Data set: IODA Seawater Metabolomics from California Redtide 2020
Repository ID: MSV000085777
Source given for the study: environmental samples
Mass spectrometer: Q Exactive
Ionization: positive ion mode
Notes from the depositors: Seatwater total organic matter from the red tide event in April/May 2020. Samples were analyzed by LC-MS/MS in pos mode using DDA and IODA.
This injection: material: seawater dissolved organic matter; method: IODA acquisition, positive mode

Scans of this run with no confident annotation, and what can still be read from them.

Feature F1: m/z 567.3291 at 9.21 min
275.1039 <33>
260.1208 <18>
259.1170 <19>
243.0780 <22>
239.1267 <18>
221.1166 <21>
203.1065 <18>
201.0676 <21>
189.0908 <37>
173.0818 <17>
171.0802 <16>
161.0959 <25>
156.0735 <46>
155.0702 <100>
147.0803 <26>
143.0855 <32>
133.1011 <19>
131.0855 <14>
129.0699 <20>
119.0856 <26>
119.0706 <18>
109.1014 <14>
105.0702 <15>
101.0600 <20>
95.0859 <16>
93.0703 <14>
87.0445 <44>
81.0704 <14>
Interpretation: Fragments with one fitting formula: 171.0802 C12H11O+, 161.0959 C11H13O+, 155.0702 C8H11O3+, 143.0855 C11H11+, 133.1011 C10H13+, 131.0855 C10H11+, 129.0699 C10H9+, 119.0856 C9H11+, 119.0706 C5H11O3+, 109.1014 C8H13+, 105.0702 C8H9+, 101.0600 C5H9O2+, 95.0859 C7H11+, 93.0703 C7H9+, 87.0445 C4H7O2+, 81.0704 C6H9+.

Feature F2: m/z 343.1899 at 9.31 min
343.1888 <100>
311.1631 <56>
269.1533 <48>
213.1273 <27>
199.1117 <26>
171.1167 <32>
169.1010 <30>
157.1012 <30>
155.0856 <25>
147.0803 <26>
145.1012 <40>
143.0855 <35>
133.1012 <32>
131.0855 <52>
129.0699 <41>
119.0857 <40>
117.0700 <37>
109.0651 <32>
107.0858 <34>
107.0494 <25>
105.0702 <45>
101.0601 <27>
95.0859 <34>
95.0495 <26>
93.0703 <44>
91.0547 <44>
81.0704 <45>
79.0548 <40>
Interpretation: Ion formula C21H27O4+; adduct and structure open.
Assigned peaks: 79.0548 C6H7+; 81.0704 C6H9+; 91.0547 C7H7+; 93.0703 C7H9+; 95.0495 C6H7O+; 95.0859 C7H11+; 101.0601 C5H9O2+; 105.0702 C8H9+; 107.0494 C7H7O+; 107.0858 C8H11+; 109.0651 C7H9O+; 117.0700 C9H9+; 119.0857 C9H11+; 129.0699 C10H9+; 131.0855 C10H11+; 133.1012 C10H13+; 143.0855 C11H11+; 145.1012 C11H13+; 147.0803 C10H11O+; 155.0856 C12H11+; 157.1012 C12H13+; 169.1010 C13H13+; 171.1167 C13H15+; 199.1117 C14H15O+; 213.1273 C15H17O+; 269.1533 C18H21O2+ (loss of C3H6O2); 343.1888 C21H27O4+ (precursor)

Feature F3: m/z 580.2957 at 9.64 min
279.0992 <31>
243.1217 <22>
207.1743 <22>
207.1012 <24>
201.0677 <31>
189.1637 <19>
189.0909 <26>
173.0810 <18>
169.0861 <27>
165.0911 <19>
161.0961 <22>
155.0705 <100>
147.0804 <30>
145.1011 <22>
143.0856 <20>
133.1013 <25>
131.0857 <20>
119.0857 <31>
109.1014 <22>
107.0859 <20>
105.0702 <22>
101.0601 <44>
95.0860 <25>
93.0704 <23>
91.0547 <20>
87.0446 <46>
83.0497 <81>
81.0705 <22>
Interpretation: Ion C26H46NO13+, likely [M+NH4]+ of C26H42O13; structure open.
Assigned peaks: 81.0705 C6H9+; 83.0497 C5H7O+; 87.0446 C4H7O2+; 91.0547 C7H7+; 93.0704 C7H9+; 95.0860 C7H11+; 101.0601 C5H9O2+; 105.0702 C8H9+; 107.0859 C8H11+; 109.1014 C8H13+; 119.0857 C9H11+; 131.0857 C10H11+; 133.1013 C10H13+; 143.0856 C11H11+; 145.1011 C11H13+; 147.0804 C10H11O+; 155.0705 C8H11O3+; 161.0961 C11H13O+; 165.0911 C10H13O2+; 169.0861 C9H13O3+; 173.0810 C8H13O4+; 189.0909 C12H13O2+; 189.1637 C14H21+; 207.1012 C12H15O3+; 207.1743 C14H23O+

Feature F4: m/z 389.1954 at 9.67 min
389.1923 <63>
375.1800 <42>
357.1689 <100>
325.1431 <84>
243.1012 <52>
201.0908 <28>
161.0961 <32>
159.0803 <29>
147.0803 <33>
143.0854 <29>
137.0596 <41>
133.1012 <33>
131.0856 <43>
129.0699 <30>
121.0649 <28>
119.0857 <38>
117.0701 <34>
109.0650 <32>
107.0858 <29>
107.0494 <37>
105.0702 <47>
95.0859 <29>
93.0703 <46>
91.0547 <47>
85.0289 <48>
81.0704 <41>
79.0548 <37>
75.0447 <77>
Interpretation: Precursor loses CH4O to 357.1689. Fragments with one fitting formula: 147.0803 C10H11O+, 143.0854 C11H11+, 133.1012 C10H13+, 131.0856 C10H11+, 129.0699 C10H9+, 121.0649 C8H9O+, 119.0857 C9H11+, 117.0701 C9H9+, 109.0650 C7H9O+, 107.0858 C8H11+, 107.0494 C7H7O+, 105.0702 C8H9+, 95.0859 C7H11+, 93.0703 C7H9+, 91.0547 C7H7+, 85.0289 C4H5O2+, 81.0704 C6H9+, 79.0548 C6H7+.

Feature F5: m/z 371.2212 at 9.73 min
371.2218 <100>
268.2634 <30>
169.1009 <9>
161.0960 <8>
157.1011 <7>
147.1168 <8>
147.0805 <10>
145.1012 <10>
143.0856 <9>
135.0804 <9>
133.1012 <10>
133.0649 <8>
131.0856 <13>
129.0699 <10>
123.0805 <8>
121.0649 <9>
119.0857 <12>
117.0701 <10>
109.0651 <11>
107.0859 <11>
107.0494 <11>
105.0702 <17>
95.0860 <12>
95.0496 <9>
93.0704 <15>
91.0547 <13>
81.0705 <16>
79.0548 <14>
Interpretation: Ion formula C23H31O4+; adduct and structure open.
Assigned peaks: 79.0548 C6H7+; 81.0705 C6H9+; 91.0547 C7H7+; 93.0704 C7H9+; 95.0496 C6H7O+; 95.0860 C7H11+; 105.0702 C8H9+; 107.0494 C7H7O+; 107.0859 C8H11+; 109.0651 C7H9O+; 117.0701 C9H9+; 119.0857 C9H11+; 121.0649 C8H9O+; 123.0805 C8H11O+; 129.0699 C10H9+; 131.0856 C10H11+; 133.0649 C9H9O+; 133.1012 C10H13+; 135.0804 C9H11O+; 143.0856 C11H11+; 145.1012 C11H13+; 147.0805 C10H11O+; 147.1168 C11H15+; 157.1011 C12H13+; 161.0960 C11H13O+; 169.1009 C13H13+; 371.2218 C23H31O4+ (precursor)

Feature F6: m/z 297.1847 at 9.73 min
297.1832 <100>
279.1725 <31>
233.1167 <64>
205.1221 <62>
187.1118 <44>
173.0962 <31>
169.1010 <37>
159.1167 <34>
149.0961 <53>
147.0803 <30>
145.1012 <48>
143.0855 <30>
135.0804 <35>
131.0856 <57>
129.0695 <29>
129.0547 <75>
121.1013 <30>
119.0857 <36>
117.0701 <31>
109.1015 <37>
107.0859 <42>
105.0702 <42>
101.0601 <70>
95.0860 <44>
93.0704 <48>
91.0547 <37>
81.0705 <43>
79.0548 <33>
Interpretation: Possibly a dimer of the ion at 149.0961. Fragments with one fitting formula: 169.1010 C13H13+, 159.1167 C12H15+, 149.0961 C10H13O+, 145.1012 C11H13+, 143.0855 C11H11+, 135.0804 C9H11O+, 131.0856 C10H11+, 129.0695 C10H9+, 121.1013 C9H13+, 119.0857 C9H11+, 117.0701 C9H9+, 109.1015 C8H13+, 107.0859 C8H11+, 105.0702 C8H9+, 101.0601 C5H9O2+, 95.0860 C7H11+, 93.0704 C7H9+, 91.0547 C7H7+, 79.0548 C6H7+.

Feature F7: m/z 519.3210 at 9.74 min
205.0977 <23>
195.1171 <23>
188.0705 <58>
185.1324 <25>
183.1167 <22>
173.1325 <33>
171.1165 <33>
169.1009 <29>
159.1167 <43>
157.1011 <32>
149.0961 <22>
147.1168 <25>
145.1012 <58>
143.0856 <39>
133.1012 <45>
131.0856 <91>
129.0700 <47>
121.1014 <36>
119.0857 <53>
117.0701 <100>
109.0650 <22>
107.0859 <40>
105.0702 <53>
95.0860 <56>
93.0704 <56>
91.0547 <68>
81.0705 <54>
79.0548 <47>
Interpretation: Formula candidates: C32H43N2O4+ (90% of fragment height). The first would be C32H42N2O4 as [M+H]+. Assuming C32H43N2O4+: peaks explained: 205.0977 C11H13N2O2+, 195.1171 C15H15+, 188.0705 C11H10NO2+, 185.1324 C14H17+, 183.1167 C14H15+, 173.1325 C13H17+, 171.1165 C13H15+, 169.1009 C13H13+, 159.1167 C12H15+, 157.1011 C12H13+, 149.0961 C10H13O+, 147.1168 C11H15+, 145.1012 C11H13+, 143.0856 C11H11+, 133.1012 C10H13+, 131.0856 C10H11+, 129.0700 C10H9+, 121.1014 C9H13+, 119.0857 C9H11+, 117.0701 C9H9+, 109.0650 C7H9O+, 107.0859 C8H11+, 105.0702 C8H9+, 95.0860 C7H11+, 93.0704 C7H9+, 91.0547 C7H7+, 81.0705 C6H9+, 79.0548 C6H7+.

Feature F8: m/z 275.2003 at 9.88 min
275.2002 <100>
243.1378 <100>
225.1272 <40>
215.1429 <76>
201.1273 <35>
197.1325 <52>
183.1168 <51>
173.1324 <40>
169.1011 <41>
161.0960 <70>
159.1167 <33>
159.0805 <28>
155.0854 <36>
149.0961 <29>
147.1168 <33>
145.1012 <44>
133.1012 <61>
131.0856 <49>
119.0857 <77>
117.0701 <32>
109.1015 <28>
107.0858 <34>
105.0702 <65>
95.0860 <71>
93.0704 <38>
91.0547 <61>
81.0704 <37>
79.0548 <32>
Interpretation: Ion formula C18H27O2+; adduct and structure open.
Assigned peaks: 79.0548 C6H7+; 81.0704 C6H9+; 91.0547 C7H7+; 93.0704 C7H9+; 95.0860 C7H11+; 105.0702 C8H9+; 107.0858 C8H11+; 109.1015 C8H13+; 117.0701 C9H9+; 119.0857 C9H11+; 131.0856 C10H11+; 133.1012 C10H13+; 145.1012 C11H13+; 147.1168 C11H15+; 149.0961 C10H13O+; 159.0805 C11H11O+; 159.1167 C12H15+; 161.0960 C11H13O+; 173.1324 C13H17+; 197.1325 C15H17+ (loss of C3H10O2); 201.1273 C14H17O+ (loss of C4H10O); 215.1429 C15H19O+ (loss of C3H8O); 275.2002 C18H27O2+ (precursor)

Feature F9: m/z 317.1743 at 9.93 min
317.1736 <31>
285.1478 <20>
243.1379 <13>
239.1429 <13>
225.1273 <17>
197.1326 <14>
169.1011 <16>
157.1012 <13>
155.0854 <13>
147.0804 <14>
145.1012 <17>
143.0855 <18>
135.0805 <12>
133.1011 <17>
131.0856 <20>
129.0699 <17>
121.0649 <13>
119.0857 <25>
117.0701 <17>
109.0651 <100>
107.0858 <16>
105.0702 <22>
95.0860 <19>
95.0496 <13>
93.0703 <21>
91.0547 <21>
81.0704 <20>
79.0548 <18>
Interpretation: Ion C19H25O4+, likely [M+H]+ of C19H24O4; structure open.
Assigned peaks: 79.0548 C6H7+; 81.0704 C6H9+; 91.0547 C7H7+; 93.0703 C7H9+; 95.0496 C6H7O+; 95.0860 C7H11+; 105.0702 C8H9+; 107.0858 C8H11+; 109.0651 C7H9O+; 117.0701 C9H9+; 119.0857 C9H11+; 121.0649 C8H9O+; 129.0699 C10H9+; 131.0856 C10H11+; 133.1011 C10H13+; 135.0805 C9H11O+; 143.0855 C11H11+; 145.1012 C11H13+; 147.0804 C10H11O+; 155.0854 C12H11+; 157.1012 C12H13+; 169.1011 C13H13+; 197.1326 C15H17+; 225.1273 C16H17O+ (loss of C3H8O3); 239.1429 C17H19O+ (loss of C2H6O3); 243.1379 C16H19O2+ (loss of C3H6O2); 285.1478 C18H21O3+ (loss of CH4O); 317.1736 C19H25O4+ (precursor)

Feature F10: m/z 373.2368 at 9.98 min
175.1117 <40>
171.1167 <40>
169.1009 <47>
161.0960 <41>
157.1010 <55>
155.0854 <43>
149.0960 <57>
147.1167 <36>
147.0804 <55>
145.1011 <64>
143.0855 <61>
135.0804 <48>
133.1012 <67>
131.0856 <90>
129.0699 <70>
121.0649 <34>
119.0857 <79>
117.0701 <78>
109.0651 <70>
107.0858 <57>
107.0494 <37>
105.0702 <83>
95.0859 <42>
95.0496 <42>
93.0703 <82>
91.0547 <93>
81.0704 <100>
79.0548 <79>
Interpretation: [M+H]+ of C23H32O4; a weak lead is Prorenoate, CC12CCC(=O)C=C1C1CC1C1C2CCC2(C)C1CCC2(O)CCC(=O)O or something close to it.
Assigned peaks: 79.0548 C6H7+; 81.0704 C6H9+; 91.0547 C7H7+; 93.0703 C7H9+; 95.0496 C6H7O+; 95.0859 C7H11+; 105.0702 C8H9+; 107.0494 C7H7O+; 107.0858 C8H11+; 109.0651 C7H9O+; 117.0701 C9H9+; 119.0857 C9H11+; 121.0649 C8H9O+; 129.0699 C10H9+; 131.0856 C10H11+; 133.1012 C10H13+; 135.0804 C9H11O+; 143.0855 C11H11+; 145.1011 C11H13+; 147.0804 C10H11O+; 147.1167 C11H15+; 149.0960 C10H13O+; 155.0854 C12H11+; 157.1010 C12H13+; 161.0960 C11H13O+; 169.1009 C13H13+; 171.1167 C13H15+; 175.1117 C12H15O+
Possible structures for C23H32O4 [M+H]+ (probability): Prorenoate, CC12CCC(=O)C=C1C1CC1C1C2CCC2(C)C1CCC2(O)CCC(=O)O: 0.16; CCC=CCC(O)C=CC=CCC=CC=CC(C=O)CC=CCCOC=O: 0.06; not listed: 0.78

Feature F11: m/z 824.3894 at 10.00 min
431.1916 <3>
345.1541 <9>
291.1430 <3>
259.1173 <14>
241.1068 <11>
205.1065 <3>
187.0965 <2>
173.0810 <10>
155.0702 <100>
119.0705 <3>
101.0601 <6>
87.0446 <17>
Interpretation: Ion C37H62NO19+, likely [M+NH4]+ of C37H58O19; structure open. Likely class: Carboxylic acids and derivatives.
Assigned peaks: 87.0446 C4H7O2+; 101.0601 C5H9O2+; 155.0702 C8H11O3+; 173.0810 C8H13O4+; 241.1068 C12H17O5+; 259.1173 C12H19O6+; 345.1541 C16H25O8+
Possible structures for C37H58O19 [M+NH4]+ (probability): COC(=O)CC(C)OC(=O)CC(C)OC(=O)CC(C)OC(=O)CC(C)OC(=O)CC(C)OC(=O)CC(C)OC(=O)CC(C)OC(=O)CC(C)OC(=O)CC(C)O (in silico): 0.16; COC(C)CC(=O)OC(C)CC(=O)OC(C)CC(=O)OC(C)CC(=O)OC(C)CC(=O)OC(C)CC(=O)OC(C)CC(=O)OC(C)CC(=O)OC(C)CC(=O)O (in silico): 0.03; not listed: 0.81

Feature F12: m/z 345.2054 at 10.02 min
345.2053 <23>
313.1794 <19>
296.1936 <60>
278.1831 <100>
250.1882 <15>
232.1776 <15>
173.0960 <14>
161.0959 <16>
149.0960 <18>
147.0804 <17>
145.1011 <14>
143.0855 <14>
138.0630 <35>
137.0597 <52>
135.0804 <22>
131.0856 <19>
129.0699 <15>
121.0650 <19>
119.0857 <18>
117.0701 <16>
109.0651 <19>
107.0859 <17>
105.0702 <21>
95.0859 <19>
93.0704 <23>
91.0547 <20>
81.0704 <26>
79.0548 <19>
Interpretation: Ion formula C21H29O4+; adduct and structure open.
Assigned peaks: 79.0548 C6H7+; 81.0704 C6H9+; 91.0547 C7H7+; 93.0704 C7H9+; 95.0859 C7H11+; 105.0702 C8H9+; 107.0859 C8H11+; 109.0651 C7H9O+; 117.0701 C9H9+; 119.0857 C9H11+; 121.0650 C8H9O+; 129.0699 C10H9+; 131.0856 C10H11+; 135.0804 C9H11O+; 137.0597 C8H9O2+; 143.0855 C11H11+; 145.1011 C11H13+; 147.0804 C10H11O+; 149.0960 C10H13O+; 161.0959 C11H13O+; 173.0960 C12H13O+; 313.1794 C20H25O3+ (loss of CH4O); 345.2053 C21H29O4+ (precursor)

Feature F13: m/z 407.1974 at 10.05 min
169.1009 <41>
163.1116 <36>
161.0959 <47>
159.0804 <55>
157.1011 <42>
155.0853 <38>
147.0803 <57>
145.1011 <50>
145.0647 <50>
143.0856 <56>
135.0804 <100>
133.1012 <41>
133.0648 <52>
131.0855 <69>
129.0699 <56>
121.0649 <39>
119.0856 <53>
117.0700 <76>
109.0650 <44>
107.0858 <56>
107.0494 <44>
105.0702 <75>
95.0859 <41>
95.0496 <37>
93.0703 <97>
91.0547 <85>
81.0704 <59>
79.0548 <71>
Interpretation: Formula candidates: C21H28FN2O5+ (100% of fragment height). The first would be C21H27FN2O5 as [M+H]+. Assuming C21H28FN2O5+: peaks explained: 169.1009 C13H13+, 163.1116 C11H15O+, 161.0959 C11H13O+, 159.0804 C11H11O+, 157.1011 C12H13+, 155.0853 C12H11+, 147.0803 C10H11O+, 145.1011 C11H13+, 145.0647 C10H9O+, 143.0856 C11H11+, 135.0804 C9H11O+, 133.1012 C10H13+, 133.0648 C9H9O+, 131.0855 C10H11+, 129.0699 C10H9+, 121.0649 C8H9O+, 119.0856 C9H11+, 117.0700 C9H9+, 95.0859 C7H11+, 81.0704 C6H9+.

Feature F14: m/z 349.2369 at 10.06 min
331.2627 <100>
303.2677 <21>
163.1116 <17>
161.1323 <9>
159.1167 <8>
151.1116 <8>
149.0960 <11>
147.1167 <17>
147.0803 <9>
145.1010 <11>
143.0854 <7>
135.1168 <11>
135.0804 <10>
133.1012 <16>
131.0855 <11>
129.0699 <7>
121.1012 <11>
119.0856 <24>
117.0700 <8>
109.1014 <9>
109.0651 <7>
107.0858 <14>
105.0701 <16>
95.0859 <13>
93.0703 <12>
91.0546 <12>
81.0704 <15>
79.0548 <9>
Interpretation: Ion formula C21H33O4+; adduct and structure open.
Assigned peaks: 79.0548 C6H7+; 81.0704 C6H9+; 91.0546 C7H7+; 93.0703 C7H9+; 95.0859 C7H11+; 105.0701 C8H9+; 107.0858 C8H11+; 109.0651 C7H9O+; 109.1014 C8H13+; 117.0700 C9H9+; 119.0856 C9H11+; 121.1012 C9H13+; 129.0699 C10H9+; 131.0855 C10H11+; 133.1012 C10H13+; 135.0804 C9H11O+; 135.1168 C10H15+; 143.0854 C11H11+; 145.1010 C11H13+; 147.0803 C10H11O+; 147.1167 C11H15+; 149.0960 C10H13O+; 151.1116 C10H15O+; 159.1167 C12H15+; 161.1323 C12H17+; 163.1116 C11H15O+

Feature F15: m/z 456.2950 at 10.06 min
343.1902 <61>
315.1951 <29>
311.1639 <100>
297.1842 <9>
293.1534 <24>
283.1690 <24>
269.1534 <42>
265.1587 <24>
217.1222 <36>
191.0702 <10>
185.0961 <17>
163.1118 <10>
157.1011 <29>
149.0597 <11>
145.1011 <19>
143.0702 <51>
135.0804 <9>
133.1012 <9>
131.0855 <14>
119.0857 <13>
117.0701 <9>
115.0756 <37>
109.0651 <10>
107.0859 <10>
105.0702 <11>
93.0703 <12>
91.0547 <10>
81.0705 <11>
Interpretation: Ion formula C24H42NO7+; adduct and structure open. Another ion of the same compound would help confirm this.
Assigned peaks: 81.0705 C6H9+; 91.0547 C7H7+; 93.0703 C7H9+; 105.0702 C8H9+; 107.0859 C8H11+; 109.0651 C7H9O+; 115.0756 C6H11O2+; 117.0701 C9H9+; 119.0857 C9H11+; 131.0855 C10H11+; 133.1012 C10H13+; 135.0804 C9H11O+; 143.0702 C7H11O3+; 145.1011 C11H13+; 149.0597 C9H9O2+; 157.1011 C12H13+; 163.1118 C11H15O+; 185.0961 C13H13O+; 191.0702 C11H11O3+; 217.1222 C14H17O2+; 343.1902 C21H27O4+

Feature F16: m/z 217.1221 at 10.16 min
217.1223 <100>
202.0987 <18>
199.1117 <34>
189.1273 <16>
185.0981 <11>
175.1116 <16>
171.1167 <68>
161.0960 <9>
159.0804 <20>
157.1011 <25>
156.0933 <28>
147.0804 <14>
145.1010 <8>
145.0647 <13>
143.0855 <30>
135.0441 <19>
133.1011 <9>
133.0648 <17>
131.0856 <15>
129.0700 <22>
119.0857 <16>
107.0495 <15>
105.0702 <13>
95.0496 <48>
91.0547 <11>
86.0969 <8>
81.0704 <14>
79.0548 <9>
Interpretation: Precursor loses H2O to 199.1117, CO to 189.1273, CH2O2 to 171.1167, C2H4O2 to 157.1011. Fragments with one fitting formula: 171.1167 C13H15+, 157.1011 C12H13+, 145.1010 C11H13+, 143.0855 C11H11+, 133.1011 C10H13+, 131.0856 C10H11+, 129.0700 C10H9+, 119.0857 C9H11+, 107.0495 C7H7O+, 105.0702 C8H9+, 95.0496 C6H7O+, 91.0547 C7H7+, 86.0969 C5H12N+, 81.0704 C6H9+, 79.0548 C6H7+.

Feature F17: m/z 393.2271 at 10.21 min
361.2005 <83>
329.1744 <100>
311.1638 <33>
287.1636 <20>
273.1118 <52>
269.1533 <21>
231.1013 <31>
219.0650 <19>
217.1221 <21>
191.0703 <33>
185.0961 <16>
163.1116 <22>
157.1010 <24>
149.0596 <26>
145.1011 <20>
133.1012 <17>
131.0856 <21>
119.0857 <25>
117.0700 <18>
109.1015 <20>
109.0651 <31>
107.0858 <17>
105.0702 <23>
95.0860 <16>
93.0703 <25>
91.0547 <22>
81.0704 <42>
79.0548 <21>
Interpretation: Ion C22H33O6+, likely [M+H]+ of C22H32O6; structure open.
Assigned peaks: 79.0548 C6H7+; 81.0704 C6H9+; 91.0547 C7H7+; 93.0703 C7H9+; 95.0860 C7H11+; 105.0702 C8H9+; 107.0858 C8H11+; 109.0651 C7H9O+; 109.1015 C8H13+; 117.0700 C9H9+; 119.0857 C9H11+; 131.0856 C10H11+; 133.1012 C10H13+; 145.1011 C11H13+; 149.0596 C9H9O2+; 157.1010 C12H13+; 163.1116 C11H15O+; 185.0961 C13H13O+; 191.0703 C11H11O3+; 217.1221 C14H17O2+; 219.0650 C12H11O4+; 231.1013 C14H15O3+; 287.1636 C18H23O3+; 311.1638 C20H23O3+ (loss of C2H10O3); 329.1744 C20H25O4+ (loss of C2H8O2); 361.2005 C21H29O5+ (loss of CH4O)

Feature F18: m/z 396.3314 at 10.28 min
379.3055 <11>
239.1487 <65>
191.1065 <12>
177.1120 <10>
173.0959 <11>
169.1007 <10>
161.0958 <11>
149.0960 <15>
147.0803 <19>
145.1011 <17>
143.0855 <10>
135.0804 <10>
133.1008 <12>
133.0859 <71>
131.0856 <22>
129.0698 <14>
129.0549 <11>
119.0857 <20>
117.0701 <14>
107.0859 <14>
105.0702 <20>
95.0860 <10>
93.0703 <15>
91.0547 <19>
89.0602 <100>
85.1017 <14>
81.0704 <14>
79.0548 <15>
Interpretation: Ion C20H46NO6+, likely [M+NH4]+ of C20H42O6; structure open. Likely class: Organooxygen compounds.
Assigned peaks: 79.0548 C6H7+; 81.0704 C6H9+; 85.1017 C6H13+; 89.0602 C4H9O2+; 91.0547 C7H7+; 93.0703 C7H9+; 95.0860 C7H11+; 105.0702 C8H9+; 107.0859 C8H11+; 117.0701 C9H9+; 119.0857 C9H11+; 129.0549 C6H9O3+; 129.0698 C10H9+; 131.0856 C10H11+; 133.0859 C6H13O3+; 133.1008 C10H13+; 135.0804 C9H11O+; 143.0855 C11H11+; 145.1011 C11H13+; 147.0803 C10H11O+; 149.0960 C10H13O+; 161.0958 C11H13O+; 177.1120 C8H17O4+; 239.1487 C10H23O6+; 379.3055 C20H43O6+ (loss of NH3)
Possible structures for C20H42O6 [M+NH4]+ (probability): 2-[2-[2-[2-(2-decoxyethoxy)ethoxy]ethoxy]ethoxy]ethanol, CCCCCCCCCCOCCOCCOCCOCCOCCO: 0.46; CC(C)CCCCCCCOCCOCCOCCOCCOCCO: 0.05; not listed: 0.49

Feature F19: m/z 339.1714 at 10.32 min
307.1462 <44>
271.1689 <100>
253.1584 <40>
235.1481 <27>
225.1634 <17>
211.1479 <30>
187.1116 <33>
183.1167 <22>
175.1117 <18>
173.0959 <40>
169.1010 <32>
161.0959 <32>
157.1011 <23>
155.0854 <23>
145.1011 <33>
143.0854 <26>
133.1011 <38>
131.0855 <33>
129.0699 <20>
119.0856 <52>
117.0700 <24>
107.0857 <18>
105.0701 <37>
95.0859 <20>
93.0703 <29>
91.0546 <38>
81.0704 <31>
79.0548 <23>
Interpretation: Formula candidates: C18H28O4P+ (100% of fragment height). Precursor loses CH4O to 307.1462. Fragments with one fitting formula: 169.1010 C13H13+, 161.0959 C11H13O+, 157.1011 C12H13+, 155.0854 C12H11+, 145.1011 C11H13+, 143.0854 C11H11+, 133.1011 C10H13+, 131.0855 C10H11+, 129.0699 C10H9+, 119.0856 C9H11+, 117.0700 C9H9+, 107.0857 C8H11+, 105.0701 C8H9+, 95.0859 C7H11+, 93.0703 C7H9+, 91.0546 C7H7+, 81.0704 C6H9+, 79.0548 C6H7+.
